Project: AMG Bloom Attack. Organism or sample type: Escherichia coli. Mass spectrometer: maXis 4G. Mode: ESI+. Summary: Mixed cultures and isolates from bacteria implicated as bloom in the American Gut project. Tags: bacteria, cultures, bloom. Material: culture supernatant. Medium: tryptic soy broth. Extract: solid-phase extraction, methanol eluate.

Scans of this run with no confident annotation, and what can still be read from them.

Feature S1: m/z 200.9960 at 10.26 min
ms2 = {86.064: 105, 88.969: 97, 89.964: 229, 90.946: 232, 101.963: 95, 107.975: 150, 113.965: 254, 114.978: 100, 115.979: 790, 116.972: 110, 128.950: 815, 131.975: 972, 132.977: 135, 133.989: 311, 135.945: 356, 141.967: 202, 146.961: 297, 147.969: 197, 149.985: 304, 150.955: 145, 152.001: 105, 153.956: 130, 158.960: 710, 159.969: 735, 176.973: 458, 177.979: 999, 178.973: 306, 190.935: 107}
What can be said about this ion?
Reads as inorganic or metal-containing ion. Confidence 0.80.

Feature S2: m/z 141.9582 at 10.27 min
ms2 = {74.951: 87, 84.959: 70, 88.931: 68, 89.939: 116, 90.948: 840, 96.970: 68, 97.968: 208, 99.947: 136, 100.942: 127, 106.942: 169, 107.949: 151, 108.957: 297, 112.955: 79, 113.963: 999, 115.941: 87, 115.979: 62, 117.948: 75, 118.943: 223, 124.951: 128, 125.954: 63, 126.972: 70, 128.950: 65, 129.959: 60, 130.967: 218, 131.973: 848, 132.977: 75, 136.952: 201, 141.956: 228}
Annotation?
Reads as inorganic or metal-containing ion. Confidence 0.80.

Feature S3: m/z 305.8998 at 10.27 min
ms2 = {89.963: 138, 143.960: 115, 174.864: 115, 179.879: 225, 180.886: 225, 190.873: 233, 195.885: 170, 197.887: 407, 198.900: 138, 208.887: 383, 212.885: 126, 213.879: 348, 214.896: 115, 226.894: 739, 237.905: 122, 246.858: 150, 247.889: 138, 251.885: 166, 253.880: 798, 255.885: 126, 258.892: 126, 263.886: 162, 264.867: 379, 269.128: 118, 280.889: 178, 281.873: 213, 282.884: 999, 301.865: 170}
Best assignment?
Reads as inorganic or metal-containing ion. A better scan would help confirm this. Confidence 0.77.

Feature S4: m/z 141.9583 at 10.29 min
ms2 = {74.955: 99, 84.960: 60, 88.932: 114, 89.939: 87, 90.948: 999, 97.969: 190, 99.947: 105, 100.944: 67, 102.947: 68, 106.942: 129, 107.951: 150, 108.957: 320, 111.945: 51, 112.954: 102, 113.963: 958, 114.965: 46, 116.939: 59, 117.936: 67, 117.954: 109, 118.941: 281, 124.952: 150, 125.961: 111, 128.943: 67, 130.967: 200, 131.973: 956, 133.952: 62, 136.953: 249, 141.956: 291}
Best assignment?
Reads as inorganic or metal-containing ion. Confidence 0.80.

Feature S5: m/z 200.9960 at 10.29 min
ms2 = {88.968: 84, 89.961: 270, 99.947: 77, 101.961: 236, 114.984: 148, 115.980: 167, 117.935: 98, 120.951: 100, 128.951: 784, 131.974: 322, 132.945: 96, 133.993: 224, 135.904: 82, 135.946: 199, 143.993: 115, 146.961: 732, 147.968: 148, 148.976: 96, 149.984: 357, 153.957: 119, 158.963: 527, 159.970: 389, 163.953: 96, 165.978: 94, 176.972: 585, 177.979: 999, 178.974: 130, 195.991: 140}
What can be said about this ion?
Reads as inorganic or metal-containing ion. Confidence 0.80.

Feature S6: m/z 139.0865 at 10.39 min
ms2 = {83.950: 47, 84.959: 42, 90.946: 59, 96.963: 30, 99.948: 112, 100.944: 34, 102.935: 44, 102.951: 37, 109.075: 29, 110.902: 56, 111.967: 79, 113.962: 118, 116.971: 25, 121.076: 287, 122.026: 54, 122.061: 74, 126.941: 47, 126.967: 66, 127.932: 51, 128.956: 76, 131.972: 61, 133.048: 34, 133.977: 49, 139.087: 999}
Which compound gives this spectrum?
Ion formula probably C7H11N2O+.

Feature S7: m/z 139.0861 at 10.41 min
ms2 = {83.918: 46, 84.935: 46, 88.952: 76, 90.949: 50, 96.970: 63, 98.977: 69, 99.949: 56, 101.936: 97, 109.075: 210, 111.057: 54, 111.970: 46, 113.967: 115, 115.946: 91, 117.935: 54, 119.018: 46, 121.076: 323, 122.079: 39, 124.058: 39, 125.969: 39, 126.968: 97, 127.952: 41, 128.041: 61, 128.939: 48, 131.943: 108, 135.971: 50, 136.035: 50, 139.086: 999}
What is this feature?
Ion formula probably C7H11N2O+.

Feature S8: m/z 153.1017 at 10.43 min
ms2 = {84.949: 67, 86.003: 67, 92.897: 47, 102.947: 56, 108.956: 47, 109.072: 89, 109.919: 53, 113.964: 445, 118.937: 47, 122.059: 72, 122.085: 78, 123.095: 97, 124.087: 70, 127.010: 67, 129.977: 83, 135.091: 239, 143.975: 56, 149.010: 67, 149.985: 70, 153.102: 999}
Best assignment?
Ion formula probably C8H13N2O+. A better scan would help confirm this.

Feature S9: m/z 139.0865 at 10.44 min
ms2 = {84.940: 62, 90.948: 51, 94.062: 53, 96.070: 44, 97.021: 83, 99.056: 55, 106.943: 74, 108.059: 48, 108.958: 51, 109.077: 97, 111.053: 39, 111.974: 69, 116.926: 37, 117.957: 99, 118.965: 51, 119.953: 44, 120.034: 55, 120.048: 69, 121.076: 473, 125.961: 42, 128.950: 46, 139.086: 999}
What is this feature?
Ion C7H11N2O+, likely [M+H]+ of C7H10N2O; structure open.

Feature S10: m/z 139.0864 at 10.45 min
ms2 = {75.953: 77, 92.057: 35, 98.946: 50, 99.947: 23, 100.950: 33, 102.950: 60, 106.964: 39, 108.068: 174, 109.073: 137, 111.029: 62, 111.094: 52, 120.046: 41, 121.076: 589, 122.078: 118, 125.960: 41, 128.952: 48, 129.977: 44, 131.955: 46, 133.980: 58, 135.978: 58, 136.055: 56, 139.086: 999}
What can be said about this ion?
Ion C7H11N2O+, likely [M+H]+ of C7H10N2O; structure open. Confidence 0.72.
Assigned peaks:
  139.086 C7H11N2O+ (precursor)
  121.076 C7H9N2+
Possible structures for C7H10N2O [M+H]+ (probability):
  2-(4,5-dihydro-1H-imidazol-2-yl)but-3-enal, C=CC(C=O)C1=NCCN1 (0.06)
  3-(2-methyl-1H-imidazol-5-yl)prop-2-en-1-ol, Cc1ncc(C=CCO)[nH]1 (0.04)
  2-(2-ethenyl-1H-imidazol-5-yl)ethanol, C=Cc1ncc(CCO)[nH]1 (0.04)
  none of these (0.86)

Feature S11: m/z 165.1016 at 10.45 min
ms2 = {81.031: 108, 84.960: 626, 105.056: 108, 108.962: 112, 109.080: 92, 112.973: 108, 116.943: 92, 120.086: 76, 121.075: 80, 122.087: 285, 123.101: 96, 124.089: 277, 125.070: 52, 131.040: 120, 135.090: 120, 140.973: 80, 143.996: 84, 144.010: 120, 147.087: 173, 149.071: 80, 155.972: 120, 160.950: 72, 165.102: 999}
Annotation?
Ion formula probably C9H13N2O+. A better scan would help confirm this.

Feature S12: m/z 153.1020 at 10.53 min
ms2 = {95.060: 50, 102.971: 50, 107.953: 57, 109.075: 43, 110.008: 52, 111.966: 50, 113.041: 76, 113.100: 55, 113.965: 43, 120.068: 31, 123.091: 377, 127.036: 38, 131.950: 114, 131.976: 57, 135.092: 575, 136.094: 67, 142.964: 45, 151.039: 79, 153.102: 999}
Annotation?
Ion C8H13N2O+, likely [M+H]+ of C8H12N2O; structure open. Confidence 0.81.
Assigned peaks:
  153.102 C8H13N2O+ (precursor)
  135.092 C8H11N2+
  123.091 C7H11N2+
  109.075 C6H9N2+
  95.060 C5H7N2+
Possible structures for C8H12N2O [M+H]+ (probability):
  4,5,6,7-tetrahydro-1H-benzimidazol-4-ylmethanol, OCC1CCCc2[nH]cnc21 (0.07)
  CCc1nc(CO)cnc1C (in silico) (0.03)
  none of these (0.90)

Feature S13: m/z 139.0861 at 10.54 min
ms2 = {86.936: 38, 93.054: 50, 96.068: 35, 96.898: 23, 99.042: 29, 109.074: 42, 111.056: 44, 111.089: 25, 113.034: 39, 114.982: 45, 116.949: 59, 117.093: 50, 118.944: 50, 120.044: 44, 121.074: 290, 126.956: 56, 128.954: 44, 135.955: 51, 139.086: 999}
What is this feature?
Ion formula probably C7H11N2O+.

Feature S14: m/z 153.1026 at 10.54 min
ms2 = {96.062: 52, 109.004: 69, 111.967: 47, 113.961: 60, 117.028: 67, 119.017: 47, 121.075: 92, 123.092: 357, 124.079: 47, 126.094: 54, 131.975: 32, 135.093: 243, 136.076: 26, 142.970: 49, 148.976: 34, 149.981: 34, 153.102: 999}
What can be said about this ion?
Ion C8H13N2O+, likely [M+H]+ of C8H12N2O; structure open. Confidence 0.87.
Assigned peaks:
  153.102 C8H13N2O+ (precursor)
  136.076 C8H10NO+
  135.093 C8H11N2+
  123.092 C7H11N2+
  121.075 C7H9N2+

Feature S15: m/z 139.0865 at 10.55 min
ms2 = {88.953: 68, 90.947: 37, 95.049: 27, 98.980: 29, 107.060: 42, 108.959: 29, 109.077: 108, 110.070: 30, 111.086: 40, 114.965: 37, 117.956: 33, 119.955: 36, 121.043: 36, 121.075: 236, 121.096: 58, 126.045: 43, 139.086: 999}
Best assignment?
Ion C7H11N2O+, likely [M+H]+ of C7H10N2O; structure open.

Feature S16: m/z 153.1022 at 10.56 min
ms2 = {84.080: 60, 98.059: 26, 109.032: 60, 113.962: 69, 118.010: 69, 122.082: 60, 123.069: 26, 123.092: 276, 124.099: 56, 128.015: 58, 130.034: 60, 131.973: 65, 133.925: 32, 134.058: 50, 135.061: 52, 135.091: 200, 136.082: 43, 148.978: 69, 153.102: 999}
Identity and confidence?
Ion formula probably C8H13N2O+. Confidence 0.81.
Assigned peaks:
  153.102 C8H13N2O+ (precursor)
  135.091 C8H11N2+
  123.092 C7H11N2+
  98.059 C5H8NO+
  84.080 C5H10N+
Possible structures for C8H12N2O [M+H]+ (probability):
  2,4-dimethyl-1,4,6,7-tetrahydropyrano[3,4-d]imidazole, Cc1nc2c([nH]1)CCOC2C (0.15)
  Cc1cnc(CCO)c(C)n1 (in silico) (0.04)
  CCc1cnc(CCO)cn1 (in silico) (0.03)
  none of these (0.78)

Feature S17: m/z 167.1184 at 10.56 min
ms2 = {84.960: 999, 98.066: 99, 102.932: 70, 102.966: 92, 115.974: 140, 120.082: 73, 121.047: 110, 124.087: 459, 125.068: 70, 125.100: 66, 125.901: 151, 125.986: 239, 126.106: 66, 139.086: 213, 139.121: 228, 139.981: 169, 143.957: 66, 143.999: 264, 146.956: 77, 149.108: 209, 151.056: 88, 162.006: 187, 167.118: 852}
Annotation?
Ion formula probably C9H15N2O+. A better scan would help confirm this.

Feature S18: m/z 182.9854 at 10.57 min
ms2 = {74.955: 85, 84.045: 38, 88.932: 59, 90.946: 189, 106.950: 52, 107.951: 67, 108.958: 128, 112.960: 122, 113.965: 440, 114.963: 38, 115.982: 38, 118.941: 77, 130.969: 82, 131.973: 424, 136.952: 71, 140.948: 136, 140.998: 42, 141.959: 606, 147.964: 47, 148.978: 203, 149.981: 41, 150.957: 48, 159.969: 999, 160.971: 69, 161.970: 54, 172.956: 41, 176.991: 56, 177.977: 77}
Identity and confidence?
Reads as inorganic or metal-containing ion. Confidence 0.80.

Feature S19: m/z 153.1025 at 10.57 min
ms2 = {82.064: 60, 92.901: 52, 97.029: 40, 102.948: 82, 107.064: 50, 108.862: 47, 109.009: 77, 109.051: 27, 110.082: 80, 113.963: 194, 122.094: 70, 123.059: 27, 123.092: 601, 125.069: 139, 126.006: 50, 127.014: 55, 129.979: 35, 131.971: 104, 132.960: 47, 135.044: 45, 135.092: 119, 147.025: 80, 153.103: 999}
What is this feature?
Ion formula probably C8H13N2O+.
